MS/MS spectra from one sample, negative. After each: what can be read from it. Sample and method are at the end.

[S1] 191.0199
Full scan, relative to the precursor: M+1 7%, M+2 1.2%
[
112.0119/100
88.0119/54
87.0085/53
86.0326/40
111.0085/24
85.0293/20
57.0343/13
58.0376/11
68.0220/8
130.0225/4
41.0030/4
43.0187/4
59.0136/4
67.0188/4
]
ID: The ion is C6H7O7-. Much of the strong signal is not assigned to this ion. Retention time: 12.9 min. Collision energy 35.

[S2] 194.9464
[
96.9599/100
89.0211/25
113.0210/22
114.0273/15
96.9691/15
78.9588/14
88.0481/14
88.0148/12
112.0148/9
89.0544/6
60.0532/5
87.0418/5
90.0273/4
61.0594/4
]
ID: Reads as inorganic or metal-containing ion. This scan alone may not settle the call. The spectrum may be mixed. Retention time: 12.9 min. Collision energy 35.

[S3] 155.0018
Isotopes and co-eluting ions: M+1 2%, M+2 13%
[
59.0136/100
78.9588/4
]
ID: Reads as inorganic or metal-containing ion. This scan alone may not settle the call. Retention time: 12.9 min. Collision energy 35.

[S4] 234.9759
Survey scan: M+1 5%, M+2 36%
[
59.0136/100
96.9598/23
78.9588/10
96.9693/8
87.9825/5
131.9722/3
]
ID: Low-mass fragments fit 59.0136 C2H3O2-. Tentative formulas, best first: C6H4ClN2O6-, score 0.31. Retention time: 12.9 min. Collision energy 35.

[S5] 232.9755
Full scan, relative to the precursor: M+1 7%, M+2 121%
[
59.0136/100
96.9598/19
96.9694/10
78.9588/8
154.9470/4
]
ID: Low-mass fragments fit 59.0136 C2H3O2-. Tentative formulas, best first: C7H5O7S-, score 0.58. Top candidate: [M-H]- of C7H6O7S. Retention time: 12.9 min. Collision energy 35.

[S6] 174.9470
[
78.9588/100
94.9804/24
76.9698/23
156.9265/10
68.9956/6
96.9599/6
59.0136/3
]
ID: Reads as inorganic or metal-containing ion. This scan alone may not settle the call. The spectrum may be mixed. Retention time: 12.9 min. Collision energy 35.

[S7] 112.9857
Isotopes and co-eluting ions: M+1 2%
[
68.9955/100 <CF3- (loss of CO2)>
]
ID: [M-H]- of C2HF3O2, probably Trifluoroacetic acid, O=C(O)C(F)(F)F. This scan alone may not settle the call. Retention time: 12.9 min. Collision energy 35.
Candidates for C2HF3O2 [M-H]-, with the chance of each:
- 0.78 Trifluoroacetic acid, O=C(O)C(F)(F)F
- 0.22 other

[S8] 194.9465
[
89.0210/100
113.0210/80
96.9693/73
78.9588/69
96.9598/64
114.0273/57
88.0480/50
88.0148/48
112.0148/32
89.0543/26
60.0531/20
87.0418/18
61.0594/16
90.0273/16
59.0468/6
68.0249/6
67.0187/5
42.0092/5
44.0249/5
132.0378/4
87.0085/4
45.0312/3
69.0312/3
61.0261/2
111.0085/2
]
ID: Possibly a dimer of the ion at 96.9693. Losses from the precursor: H3PO4 to 96.9693. The spectrum may be mixed. Retention time: 12.9 min. Collision energy 35.

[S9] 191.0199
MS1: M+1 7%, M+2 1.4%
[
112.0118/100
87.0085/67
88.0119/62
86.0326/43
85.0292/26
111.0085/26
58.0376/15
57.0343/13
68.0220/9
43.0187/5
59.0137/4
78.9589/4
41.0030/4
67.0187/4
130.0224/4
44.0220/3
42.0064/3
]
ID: The ion is C6H7O7-. Much of the strong signal is not assigned to this ion. Retention time: 13.0 min. Collision energy 35.

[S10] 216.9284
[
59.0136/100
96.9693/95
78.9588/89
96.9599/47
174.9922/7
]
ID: Reads as inorganic or metal-containing ion. This scan alone may not settle the call. The spectrum may be mixed. Retention time: 13.0 min. Collision energy 35.

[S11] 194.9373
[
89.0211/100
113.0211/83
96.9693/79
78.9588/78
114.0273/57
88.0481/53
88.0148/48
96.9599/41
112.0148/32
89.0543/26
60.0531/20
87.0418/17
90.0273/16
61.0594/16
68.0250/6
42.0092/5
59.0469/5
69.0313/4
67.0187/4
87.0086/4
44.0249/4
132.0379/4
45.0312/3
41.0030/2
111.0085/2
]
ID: Losses from the precursor: H3PO4 to 96.9599. The spectrum may be mixed. Retention time: 13.0 min. Collision energy 35.

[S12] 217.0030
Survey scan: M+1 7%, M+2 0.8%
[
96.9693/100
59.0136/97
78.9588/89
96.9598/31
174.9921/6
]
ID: Reads as inorganic or metal-containing ion. This scan alone may not settle the call. Retention time: 13.0 min. Collision energy 35.

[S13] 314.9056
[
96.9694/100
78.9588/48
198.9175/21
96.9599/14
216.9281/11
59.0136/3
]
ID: Reads as inorganic or metal-containing ion. Retention time: 13.0 min. Collision energy 35.

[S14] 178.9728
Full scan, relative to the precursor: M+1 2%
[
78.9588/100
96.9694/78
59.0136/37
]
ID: Likely salt cluster ion: C2H5O6PNa-. Retention time: 13.0 min. Collision energy 35.

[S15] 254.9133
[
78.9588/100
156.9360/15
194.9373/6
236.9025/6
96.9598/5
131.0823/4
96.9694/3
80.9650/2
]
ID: Reads as inorganic or metal-containing ion. The spectrum may be mixed. Retention time: 13.0 min. Collision energy 35.

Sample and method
Organism: Homo sapiens
MS platform: Thermo Orbitrap Fusion Lumos Tribrid
Preparation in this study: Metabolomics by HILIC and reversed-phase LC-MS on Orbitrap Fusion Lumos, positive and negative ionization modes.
Method: HILIC negative mode
Material: CAR-T cells
Health: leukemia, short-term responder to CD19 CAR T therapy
Treatment: untreated control
Sample: outcome: Short term responders
Project: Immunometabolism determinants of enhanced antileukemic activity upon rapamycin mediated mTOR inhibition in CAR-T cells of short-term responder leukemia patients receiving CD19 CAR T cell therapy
